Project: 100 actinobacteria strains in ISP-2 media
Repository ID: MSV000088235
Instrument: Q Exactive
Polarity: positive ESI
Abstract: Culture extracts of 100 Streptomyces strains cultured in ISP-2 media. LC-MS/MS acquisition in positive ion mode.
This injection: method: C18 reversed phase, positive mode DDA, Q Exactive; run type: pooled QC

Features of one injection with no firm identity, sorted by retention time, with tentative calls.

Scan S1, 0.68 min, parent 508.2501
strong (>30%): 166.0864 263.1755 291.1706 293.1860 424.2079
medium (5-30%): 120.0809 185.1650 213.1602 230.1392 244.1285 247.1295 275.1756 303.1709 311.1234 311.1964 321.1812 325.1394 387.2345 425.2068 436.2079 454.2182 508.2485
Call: Precursor loses 3 H2O to 454.2182. Small ions: 166.0864 C9H12NO2+, 120.0809 C8H10N+. Commonly read as 120.0809 (phenylalanine immonium), though other structures fit. No confident formula. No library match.

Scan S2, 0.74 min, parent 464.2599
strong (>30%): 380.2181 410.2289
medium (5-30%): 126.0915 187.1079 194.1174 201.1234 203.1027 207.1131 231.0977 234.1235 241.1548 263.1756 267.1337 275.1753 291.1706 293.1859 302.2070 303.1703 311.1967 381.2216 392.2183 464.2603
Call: Precursor loses 3 H2O to 410.2289. Tentative composition C20H38N3O9+. Confidence 0.59.

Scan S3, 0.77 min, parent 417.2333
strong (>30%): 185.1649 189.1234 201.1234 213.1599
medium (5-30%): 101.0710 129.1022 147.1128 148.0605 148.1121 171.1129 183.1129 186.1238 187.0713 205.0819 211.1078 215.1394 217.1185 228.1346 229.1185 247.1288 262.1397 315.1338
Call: Tentative composition C18H33N4O7+. This scan alone may not settle the call. Confidence 0.73.
Candidates for C18H32N4O7 [M+H]+, with the chance of each: CCC(C)C(N)C(=O)NC(C(=O)NC(CC(=O)O)C(=O)NC(C)C(=O)O)C(C)C (in silico): 0.08; CC(C)CC(N)C(=O)NC(C(=O)NC(CC(=O)O)C(=O)NC(C)C(=O)O)C(C)C (in silico): 0.04; other: 0.88
